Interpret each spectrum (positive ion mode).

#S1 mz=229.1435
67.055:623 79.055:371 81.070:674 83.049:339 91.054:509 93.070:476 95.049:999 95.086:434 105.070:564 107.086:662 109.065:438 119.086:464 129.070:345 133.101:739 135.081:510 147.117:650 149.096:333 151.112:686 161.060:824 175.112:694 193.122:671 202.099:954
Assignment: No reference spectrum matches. No formula scored well. Precursor loses 2 H2O to 193.122, 3 H2O to 175.112. Fragments with one fitting formula: 151.112 C10H15O+, 109.065 C7H9O+, 107.086 C8H11+, 95.086 C7H11+, 95.049 C6H7O+, 93.070 C7H9+, 83.049 C5H7O+, 81.070 C6H9+, 79.055 C6H7+, 67.055 C5H7+. tR 10.7 min.

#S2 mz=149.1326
67.055:169[C5H7+] 69.070:53[C5H9+] 79.054:151[C6H7+] 81.070:385[C6H9+] 83.086:27[C6H11+] 91.054:39[C7H7+] 93.070:356[C7H9+] 95.086:37[C7H11+] 107.049:28 107.086:355[C8H11+] 121.065:494 121.101:148[C9H13+] 149.133:999[C11H17+ (precursor)]
Assignment: Ion formula C11H17+; adduct and structure open. tR 8.8 min.

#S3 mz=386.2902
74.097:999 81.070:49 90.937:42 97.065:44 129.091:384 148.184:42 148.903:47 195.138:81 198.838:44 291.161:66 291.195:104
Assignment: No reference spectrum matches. Tentative formulas, best first: C21H40NO5+, score 0.81. Top candidate: [M+H]+ of C21H39NO5. Assuming C21H40NO5+: assigned ions: 291.195 C18H27O3+, 195.138 C12H19O2+, 129.091 C7H13O2+, 97.065 C6H9O+, 81.070 C6H9+, 74.097 C4H12N+. tR 10.6 min.

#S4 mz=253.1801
67.055:452[C5H7+] 79.055:456[C6H7+] 81.070:704[C6H9+] 91.054:436[C7H7+] 93.070:971[C7H9+] 95.086:474[C7H11+] 105.070:297[C8H9+] 107.086:737[C8H11+] 109.101:211[C8H13+] 117.070:256[C9H9+] 119.086:490[C9H11+] 121.101:971[C9H13+] 131.086:334[C10H11+] 133.101:466[C10H13+] 135.117:222[C10H15+] 175.148:192[C13H19+] 189.164:280[C14H21+] 199.148:313[C15H19+] 211.043:999 217.159:210[C15H21O+] 235.169:603[C15H23O2+] 253.181:212[C15H25O3+ (precursor)]
Assignment: Ion formula C15H25O3+; adduct and structure open. tR 8.9 min.

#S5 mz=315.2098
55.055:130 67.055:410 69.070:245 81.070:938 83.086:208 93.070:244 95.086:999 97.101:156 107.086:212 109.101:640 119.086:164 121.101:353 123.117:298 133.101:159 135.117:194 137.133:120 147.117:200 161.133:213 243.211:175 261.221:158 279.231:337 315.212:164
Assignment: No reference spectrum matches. Tentative formulas, best first: C24H27+, score 0.44; C16H31N2O2S+, score 0.15. Fragments with one fitting formula: 161.133 C12H17+, 147.117 C11H15+, 137.133 C10H17+, 135.117 C10H15+, 133.101 C10H13+, 123.117 C9H15+, 121.101 C9H13+, 119.086 C9H11+, 109.101 C8H13+, 107.086 C8H11+, 97.101 C7H13+, 95.086 C7H11+, 93.070 C7H9+, 83.086 C6H11+, 81.070 C6H9+, 69.070 C5H9+, 67.055 C5H7+, 55.055 C4H7+. tR 11.0 min.

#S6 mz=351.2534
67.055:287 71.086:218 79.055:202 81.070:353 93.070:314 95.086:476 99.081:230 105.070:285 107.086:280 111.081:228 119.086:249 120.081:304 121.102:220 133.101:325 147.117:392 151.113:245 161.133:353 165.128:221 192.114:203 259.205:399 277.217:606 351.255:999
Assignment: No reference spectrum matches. No formula scored well. Fragments with one fitting formula: 161.133 C12H17+, 147.117 C11H15+, 133.101 C10H13+, 121.102 C9H13+, 120.081 C8H10N+, 119.086 C9H11+, 111.081 C7H11O+, 107.086 C8H11+, 105.070 C8H9+, 99.081 C6H11O+, 95.086 C7H11+, 93.070 C7H9+, 81.070 C6H9+, 79.055 C6H7+, 71.086 C5H11+, 67.055 C5H7+. tR 8.6 min.

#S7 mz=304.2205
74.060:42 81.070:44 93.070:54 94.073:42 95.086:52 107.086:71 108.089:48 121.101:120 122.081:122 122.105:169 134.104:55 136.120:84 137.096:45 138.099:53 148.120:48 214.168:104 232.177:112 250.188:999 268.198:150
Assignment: Best ion formula, uncertain: C16H31O5+. The selected precursor is its M+1 isotope peak. tR 9.4 min.

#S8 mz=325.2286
67.055:18[C5H7+] 69.070:13[C5H9+] 81.070:24[C6H9+] 95.086:34[C7H11+] 105.070:15[C8H9+] 107.086:14[C8H11+] 109.101:16[C8H13+] 123.080:19[C8H11O+] 148.076:22[C9H10NO+] 176.107:334[C11H14NO+] 179.143:14[C12H19O+] 247.206:16[C17H27O+] 275.201:33 281.165:300[C18H21N2O+] 296.189:164[C19H24N2O+•] 307.227:95 325.228:999[C21H29N2O+ (precursor)]
Assignment: Best ion formula, uncertain: C21H29N2O+. tR 12.0 min.

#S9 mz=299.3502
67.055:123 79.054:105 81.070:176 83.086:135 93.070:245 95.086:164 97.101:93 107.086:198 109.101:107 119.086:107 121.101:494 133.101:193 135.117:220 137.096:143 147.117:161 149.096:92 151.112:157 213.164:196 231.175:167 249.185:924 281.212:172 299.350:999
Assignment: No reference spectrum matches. No formula scored well. Fragments with one fitting formula: 97.101 C7H13+, 95.086 C7H11+, 93.070 C7H9+, 83.086 C6H11+, 81.070 C6H9+, 79.054 C6H7+, 67.055 C5H7+. tR 10.8 min.

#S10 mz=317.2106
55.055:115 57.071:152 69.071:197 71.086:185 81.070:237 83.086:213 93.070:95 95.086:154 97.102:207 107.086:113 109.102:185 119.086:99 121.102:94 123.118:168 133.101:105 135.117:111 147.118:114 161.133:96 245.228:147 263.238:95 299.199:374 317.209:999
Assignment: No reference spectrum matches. No formula scored well. Fragments with one fitting formula: 161.133 C12H17+, 135.117 C10H15+, 133.101 C10H13+, 121.102 C9H13+, 109.102 C8H13+, 107.086 C8H11+, 97.102 C7H13+, 95.086 C7H11+, 93.070 C7H9+, 83.086 C6H11+, 81.070 C6H9+, 71.086 C5H11+, 69.071 C5H9+, 57.071 C4H9+. tR 11.6 min.

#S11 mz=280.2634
55.055:54[C4H7+] 56.050:31[C3H6N+] 67.055:80[C5H7+] 69.070:69[C5H9+] 79.055:46[C6H7+] 81.070:138[C6H9+] 82.065:62[C5H8N+] 83.086:64[C6H11+] 86.060:30[C4H8NO+] 91.054:50[C7H7+] 93.070:36[C7H9+] 95.086:139[C7H11+] 97.101:33[C7H13+] 107.086:27[C8H11+] 109.101:160[C8H13+] 119.086:36[C9H11+] 122.006:27 123.117:43[C9H15+] 127.058:32 250.254:97[C17H32N+] 280.264:999[C18H34NO+ (precursor)]
Assignment: A weak lead: SPB 18:2;O2, C18H35NO2, [M+H-H2O]+. tR 9.9 min.

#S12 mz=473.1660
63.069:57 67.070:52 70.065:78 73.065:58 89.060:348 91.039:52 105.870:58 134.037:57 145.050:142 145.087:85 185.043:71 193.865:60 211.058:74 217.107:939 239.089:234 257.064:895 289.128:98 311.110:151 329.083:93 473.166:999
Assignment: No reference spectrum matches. No formula scored well. Fragments with one fitting formula: 145.050 C6H9O4+, 91.039 C3H7O3+, 89.060 C4H9O2+, 73.065 C4H9O+, 70.065 C4H8N+. tR 9.0 min.

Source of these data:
Source given for the study: 818|Bacteroides thetaiotaomicron
Instrument: Q Exactive
Extract: C18 SPE, methanol-water (1:1)
Method: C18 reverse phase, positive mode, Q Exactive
Medium: PSB
Treatment: Pickles extract
Time: 0 h
Dataset: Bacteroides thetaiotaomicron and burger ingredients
